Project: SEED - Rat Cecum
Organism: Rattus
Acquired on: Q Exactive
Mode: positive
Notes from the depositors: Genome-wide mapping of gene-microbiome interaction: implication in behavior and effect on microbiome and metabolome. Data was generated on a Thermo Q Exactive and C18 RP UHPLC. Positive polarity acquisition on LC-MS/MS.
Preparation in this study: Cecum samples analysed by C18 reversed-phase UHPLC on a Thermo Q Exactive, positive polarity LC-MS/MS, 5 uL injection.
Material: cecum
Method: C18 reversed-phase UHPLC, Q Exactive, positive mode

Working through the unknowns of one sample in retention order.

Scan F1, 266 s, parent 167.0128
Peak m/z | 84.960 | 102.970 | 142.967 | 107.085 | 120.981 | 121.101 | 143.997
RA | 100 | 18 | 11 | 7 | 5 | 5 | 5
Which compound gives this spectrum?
Likely inorganic or metal-containing ion.

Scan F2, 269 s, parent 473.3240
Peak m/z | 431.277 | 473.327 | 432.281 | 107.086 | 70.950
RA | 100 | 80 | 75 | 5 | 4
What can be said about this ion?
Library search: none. Formula: undetermined. Mass differences fit C3H6 to 431.277. Small ions: 107.086 C8H11+.

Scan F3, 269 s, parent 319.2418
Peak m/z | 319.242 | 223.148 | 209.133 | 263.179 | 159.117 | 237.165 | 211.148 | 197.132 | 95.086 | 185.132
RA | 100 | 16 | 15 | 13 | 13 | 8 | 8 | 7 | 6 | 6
ion | precursor | C17H19+ (C7H12 lost) | C16H17+ | C20H23+ (C4H8 lost) | C12H15+ | - | C16H19+ | C15H17+ | C7H11+ | C14H17+
Which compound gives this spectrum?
Tentative composition C24H31+.

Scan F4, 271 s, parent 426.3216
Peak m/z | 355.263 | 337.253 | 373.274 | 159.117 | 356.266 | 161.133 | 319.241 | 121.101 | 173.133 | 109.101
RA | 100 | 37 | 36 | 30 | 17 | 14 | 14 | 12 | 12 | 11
ion | C24H35O2+ (H9NO3 lost) | C24H33O+ (H11NO4 lost) | C24H37O3+ (2 H2O + NH3 lost) | C12H15+ | - | C12H17+ | - | C9H13+ | C13H17+ | C8H13+
Which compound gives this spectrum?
Likely Muricholic acid, CC(CCC(=O)O)C1CCC2C3C(O)C(O)C4CC(O)CCC4(C)C3CCC12C (C24H40O5, [M+NH4]+). Likely class: Steroids and steroid derivatives.
Ranked candidates for C24H40O5 [M+NH4]+: Muricholic acid, CC(CCC(=O)O)C1CCC2C3C(O)C(O)C4CC(O)CCC4(C)C3CCC12C 73%; CC(CCC(=O)O)C1CCC2C3C(O)CC4CC(O)CCC4(C)C3C(O)CC12C 5%; something else 22%

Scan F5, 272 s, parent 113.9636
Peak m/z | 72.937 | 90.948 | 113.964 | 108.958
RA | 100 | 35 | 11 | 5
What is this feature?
Reads as iron adduct ion (FeC2H4NO+).

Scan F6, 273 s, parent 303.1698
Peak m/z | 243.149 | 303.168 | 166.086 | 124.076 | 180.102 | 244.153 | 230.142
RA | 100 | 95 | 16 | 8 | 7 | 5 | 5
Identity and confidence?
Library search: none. Ranked ion formulas (unconfirmed): C17H23N2O3+, score 0.86. Top candidate: [M+H]+ of C17H22N2O3. Assuming C17H23N2O3+: fragment formulas: 243.149 C15H19N2O+, 180.102 C10H14NO2+, 166.086 C9H12NO2+, 124.076 C7H10NO+. Mass differences fit C2H4O2 to 243.149.

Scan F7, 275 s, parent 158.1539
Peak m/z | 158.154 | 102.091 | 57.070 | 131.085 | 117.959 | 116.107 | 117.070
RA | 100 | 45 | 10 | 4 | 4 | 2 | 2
ion | precursor | C5H12NO+ (C4H8 lost) | C4H9+ | - | - | C6H14NO+ (C3H6 lost) | -
Identity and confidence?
Likely formula C9H19NO ([M+H]+, ion C9H20NO+). A better scan would help confirm this.

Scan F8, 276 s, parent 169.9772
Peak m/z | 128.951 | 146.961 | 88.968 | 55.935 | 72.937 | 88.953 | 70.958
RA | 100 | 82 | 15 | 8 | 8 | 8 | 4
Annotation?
Likely inorganic or metal-containing ion.

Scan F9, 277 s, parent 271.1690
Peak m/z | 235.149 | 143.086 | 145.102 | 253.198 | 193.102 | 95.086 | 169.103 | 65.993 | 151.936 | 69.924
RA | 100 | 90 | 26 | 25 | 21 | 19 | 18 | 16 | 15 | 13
ion | C18H19+ (2 H2O lost) | C11H11+ | C11H13+ | - | - | C7H11+ | - | - | - | -
Identity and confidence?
Tentative composition C18H23O2+.
Ranked candidates for C18H22O2 [M+H]+: 3beta-Hydroxy-5,7,9-estratrien-17-one, CC12CCc3c(ccc4c3CCC(O)C4)C1CCC2=O 38%; CC12CCc3c(ccc4c3C(O)CCC4)C1CCC2=O 8%; C=C(C)C(=O)OC1(C2CC2)CCCCc2ccccc21 3%; something else 51%

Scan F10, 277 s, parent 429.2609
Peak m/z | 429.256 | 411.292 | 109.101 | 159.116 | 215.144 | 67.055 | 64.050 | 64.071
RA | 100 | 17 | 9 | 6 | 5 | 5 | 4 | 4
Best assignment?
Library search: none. Formula: undetermined. Small ions: 159.116 C12H15+, 109.101 C8H13+.

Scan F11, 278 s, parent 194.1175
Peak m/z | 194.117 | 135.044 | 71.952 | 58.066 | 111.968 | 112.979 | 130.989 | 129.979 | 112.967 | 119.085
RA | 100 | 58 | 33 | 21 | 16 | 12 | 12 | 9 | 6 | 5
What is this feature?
Likely formula C11H16NO2 ([M]+, ion C11H16NO2+).

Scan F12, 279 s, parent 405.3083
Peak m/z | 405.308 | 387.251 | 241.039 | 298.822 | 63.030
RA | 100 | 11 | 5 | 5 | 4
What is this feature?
The ion is C22H42N2NaO3+. This ion alone may not settle the call.

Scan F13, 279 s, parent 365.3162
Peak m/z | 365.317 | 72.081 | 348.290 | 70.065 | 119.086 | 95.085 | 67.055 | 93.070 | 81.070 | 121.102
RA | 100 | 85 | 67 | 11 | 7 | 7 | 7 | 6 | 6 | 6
ion | precursor | C4H10N+ | C22H38NO2+ (NH3 lost) | C4H8N+ | C9H11+ | C7H11+ | C5H7+ | C7H9+ | C6H9+ | C9H13+
What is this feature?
Tentatively the lipid FA 18:3;O amide of putrescine (C22H40N2O2, [M+H]+).

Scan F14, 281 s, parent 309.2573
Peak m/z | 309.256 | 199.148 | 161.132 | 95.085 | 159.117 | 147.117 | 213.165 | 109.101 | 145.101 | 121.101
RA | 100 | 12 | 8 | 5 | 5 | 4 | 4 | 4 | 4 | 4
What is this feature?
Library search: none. Ranked ion formulas (unconfirmed): C23H33+, score 0.81. Assuming C23H33+: peaks explained: 213.165 C16H21+, 199.148 C15H19+, 161.132 C12H17+, 159.117 C12H15+, 147.117 C11H15+, 145.101 C11H13+, 121.101 C9H13+, 109.101 C8H13+, 95.085 C7H11+.

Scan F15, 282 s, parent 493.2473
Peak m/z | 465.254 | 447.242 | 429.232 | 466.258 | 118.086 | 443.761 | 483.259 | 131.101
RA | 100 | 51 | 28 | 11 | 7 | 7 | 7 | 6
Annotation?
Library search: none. Ranked ion formulas (unconfirmed): C32H33N2O3+, score 0.55. Top candidate: [M+H]+ of C32H32N2O3. Assuming C32H33N2O3+: peaks explained: 465.254 C31H33N2O2+, 447.242 C31H31N2O+, 429.232 C31H29N2+, 118.086 C5H12NO2+. Mass differences fit CO to 465.254, CH2O2 to 447.242, CH2O2 + H2O to 429.232.
